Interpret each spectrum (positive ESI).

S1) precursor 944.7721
311.299 3
337.306 8
597.588 18 C41H75NO+•
599.556 100 C44H71+
601.552 5
621.594 3
623.580 54 C43H75O2+
625.578 7 C39H77O5+
645.561 2
647.569 29
649.570 6
909.796 6
927.823 71
Assignment: Tentative composition C61H102NO6+. Retention 1590 s.

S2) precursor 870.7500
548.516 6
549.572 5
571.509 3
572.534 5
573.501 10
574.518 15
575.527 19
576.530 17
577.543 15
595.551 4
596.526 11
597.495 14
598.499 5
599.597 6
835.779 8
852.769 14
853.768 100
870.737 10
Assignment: Tentative composition C55H98NO6+. What was isolated is the M+2 isotope of that ion. Retention 1592 s.

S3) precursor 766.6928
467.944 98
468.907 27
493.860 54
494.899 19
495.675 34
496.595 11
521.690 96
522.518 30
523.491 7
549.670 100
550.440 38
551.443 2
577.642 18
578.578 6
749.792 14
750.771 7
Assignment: The ion is C47H92NO6+. This scan alone may not settle the call. Some main peaks are unassigned, so the spectrum may be mixed. Retention 1593 s.

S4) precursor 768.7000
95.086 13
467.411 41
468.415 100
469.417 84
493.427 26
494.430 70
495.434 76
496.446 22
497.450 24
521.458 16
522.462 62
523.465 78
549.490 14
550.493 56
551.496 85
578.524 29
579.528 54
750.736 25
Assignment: Tentative composition C47H92NO6+. What was isolated is the M+2 isotope of that ion. Retention 1596 s.

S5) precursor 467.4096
95.086 69 C7H11+
97.101 12 C7H13+
109.101 44 C8H13+
111.117 7 C8H15+
123.117 18 C9H15+
137.133 15 C10H17+
151.149 2
155.144 23 C10H19O+
165.165 4 C12H21+
183.175 19 C12H23O+
193.196 2
211.206 13 C14H27O+
221.228 1
239.238 7 C16H31O+
467.411 100 C29H55O4+ precursor
Assignment: Tentative composition C29H55O4+. Class: Glycerolipids. Confidence 0.66. Retention 1597 s.

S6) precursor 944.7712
269.269 3
287.256 3
311.313 3
337.384 7 C24H49+
339.317 13
597.596 15 C42H77O+
599.596 43
601.674 4
621.613 6
623.602 100 C43H77NO+•
625.599 49
627.611 3
645.661 11
647.602 11 C45H77NO+•
649.613 10 C42H81O4+
671.585 2
909.801 6
927.860 78
Assignment: Tentative composition C61H102NO6+. This scan alone may not settle the call. Confidence 0.75. Retention 1599 s.

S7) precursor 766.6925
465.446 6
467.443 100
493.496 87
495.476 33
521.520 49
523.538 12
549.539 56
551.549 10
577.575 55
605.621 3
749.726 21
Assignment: The ion is C47H92NO6+. This scan alone may not settle the call. Retention 1601 s.

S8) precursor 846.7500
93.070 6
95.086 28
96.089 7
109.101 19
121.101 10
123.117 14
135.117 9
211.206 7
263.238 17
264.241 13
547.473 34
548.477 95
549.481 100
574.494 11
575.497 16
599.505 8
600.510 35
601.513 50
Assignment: The ion is C53H98NO6+. What was isolated is the M+2 isotope of that ion. Retention 1604 s.

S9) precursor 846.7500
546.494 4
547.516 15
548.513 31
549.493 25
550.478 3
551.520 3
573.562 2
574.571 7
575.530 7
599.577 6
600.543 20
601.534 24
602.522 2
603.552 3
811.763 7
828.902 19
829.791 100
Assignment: Tentative composition C53H98NO6+. What was isolated is the M+2 isotope of that ion. Retention 1604 s.

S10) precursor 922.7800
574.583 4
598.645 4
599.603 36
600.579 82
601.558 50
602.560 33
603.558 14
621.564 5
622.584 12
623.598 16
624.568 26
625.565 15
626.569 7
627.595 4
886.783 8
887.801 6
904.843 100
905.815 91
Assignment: Tentative composition C59H102NO6+. What was isolated is the M+2 isotope of that ion. Retention 1605 s.

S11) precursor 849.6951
95.086 2 C7H11+
109.102 1 C8H13+
123.117 1 C9H15+
211.206 1 C14H27O+
263.238 2 C18H31O+
303.231 2 C18H32NaO2+
547.475 20 C35H63O4+
548.478 6
569.457 23
570.460 8
573.491 2 C37H65O4+
595.473 2
599.506 9 C39H67O4+
600.510 3
621.488 13 C39H66NaO4+
622.492 5
623.501 1 C39H68NaO4+
849.697 100 C53H94NaO6+ precursor
Assignment: Tentative composition C53H94NaO6+. Retention 1605 s.

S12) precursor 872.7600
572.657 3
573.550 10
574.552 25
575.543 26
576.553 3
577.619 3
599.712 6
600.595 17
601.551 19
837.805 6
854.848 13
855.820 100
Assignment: Tentative composition C55H100NO6+. What was isolated is the M+2 isotope of that ion. Retention 1607 s.

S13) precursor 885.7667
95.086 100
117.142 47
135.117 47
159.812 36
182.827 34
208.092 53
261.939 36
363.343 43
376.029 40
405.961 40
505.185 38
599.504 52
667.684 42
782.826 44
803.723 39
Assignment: Tentative composition C55H101N2O6+. This ion alone may not settle the call. Retention 1609 s.

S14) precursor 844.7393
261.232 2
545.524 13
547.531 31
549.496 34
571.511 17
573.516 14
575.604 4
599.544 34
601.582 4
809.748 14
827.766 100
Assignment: Tentative composition C53H98NO6+. Retention 1611 s.

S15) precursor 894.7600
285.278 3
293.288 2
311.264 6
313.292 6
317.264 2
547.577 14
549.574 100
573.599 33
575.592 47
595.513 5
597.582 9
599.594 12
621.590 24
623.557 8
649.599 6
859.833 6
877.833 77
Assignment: The ion is C57H100NO6+. This scan alone may not settle the call. Retention 1611 s.

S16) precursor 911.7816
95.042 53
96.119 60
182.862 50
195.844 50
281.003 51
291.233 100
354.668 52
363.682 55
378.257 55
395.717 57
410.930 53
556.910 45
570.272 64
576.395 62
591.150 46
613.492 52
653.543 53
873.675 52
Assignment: Tentative composition C57H103N2O6+. This ion alone may not settle the call. Retention 1613 s.

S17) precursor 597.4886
91.054 8 C7H7+
93.070 21 C7H9+
95.086 35 C7H11+
107.086 19 C8H11+
109.101 21 C8H13+
119.086 12 C9H11+
121.102 28 C9H13+
123.117 13 C9H15+
133.102 15 C10H13+
135.117 22 C10H15+
147.117 11 C11H15+
149.133 14 C11H17+
161.133 12 C12H17+
163.149 10 C12H19+
261.222 19 C18H29O+
263.238 12 C18H31O+
337.275 9 C21H37O3+
597.490 100 C39H65O4+ precursor
Assignment: Tentative composition C39H65O4+. Retention 1617 s.

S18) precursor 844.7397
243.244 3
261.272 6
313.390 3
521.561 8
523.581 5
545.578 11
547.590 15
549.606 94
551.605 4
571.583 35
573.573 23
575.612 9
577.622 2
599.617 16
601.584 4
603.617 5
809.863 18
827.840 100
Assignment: Tentative composition C53H98NO6+. Retention 1619 s.

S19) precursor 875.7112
575.538 8 C36H72NaO3+
593.609 6
595.509 57
596.485 4
597.525 100
598.482 6
599.527 5
619.529 97
620.519 6
621.506 8 C36H70NaO6+
857.785 13
858.888 6
Assignment: Likely formula C55H96O6 ([M+Na]+, ion C55H96NaO6+). This scan alone may not settle the call. Confidence 0.91. Retention 1619 s.

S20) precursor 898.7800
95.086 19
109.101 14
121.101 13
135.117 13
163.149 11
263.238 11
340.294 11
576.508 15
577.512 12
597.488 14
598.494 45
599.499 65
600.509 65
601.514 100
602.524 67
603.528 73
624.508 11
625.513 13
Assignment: The ion is C57H102NO6+. What was isolated is the M+2 isotope of that ion. Retention 1621 s.

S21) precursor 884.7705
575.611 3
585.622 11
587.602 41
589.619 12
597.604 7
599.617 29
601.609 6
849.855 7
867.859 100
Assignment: Tentative composition C56H102NO6+. Some main peaks are unassigned, so the spectrum may be mixed. Retention 1624 s.

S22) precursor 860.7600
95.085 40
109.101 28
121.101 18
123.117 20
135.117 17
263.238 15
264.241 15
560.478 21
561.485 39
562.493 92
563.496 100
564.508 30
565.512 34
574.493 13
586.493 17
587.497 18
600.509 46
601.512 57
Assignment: The ion is C54H100NO6+. What was isolated is the M+2 isotope of that ion. Retention 1626 s.

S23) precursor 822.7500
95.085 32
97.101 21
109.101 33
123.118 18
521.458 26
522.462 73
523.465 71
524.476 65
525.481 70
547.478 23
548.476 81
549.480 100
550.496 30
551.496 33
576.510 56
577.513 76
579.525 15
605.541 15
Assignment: Tentative composition C51H98NO6+. What was isolated is the M+2 isotope of that ion. Retention 1631 s.

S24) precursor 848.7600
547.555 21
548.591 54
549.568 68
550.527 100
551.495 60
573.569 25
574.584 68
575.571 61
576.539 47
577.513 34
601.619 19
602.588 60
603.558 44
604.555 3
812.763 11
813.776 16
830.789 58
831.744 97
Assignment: Tentative composition C53H100NO6+. What was isolated is the M+2 isotope of that ion. Retention 1632 s.

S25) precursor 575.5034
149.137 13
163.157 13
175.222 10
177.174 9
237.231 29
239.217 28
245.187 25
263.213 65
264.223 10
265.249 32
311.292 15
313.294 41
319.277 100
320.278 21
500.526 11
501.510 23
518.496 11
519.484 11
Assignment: The ion is C37H67O4+. This scan alone may not settle the call. Retention 1633 s.

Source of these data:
Sample origin: Homo sapiens
Acquired on: LTQ Velos ETD
Run details: clinical group: reference population, no known metabolic disease; material: blood plasma; method: LC-MS/MS lipidomics positive mode
Title: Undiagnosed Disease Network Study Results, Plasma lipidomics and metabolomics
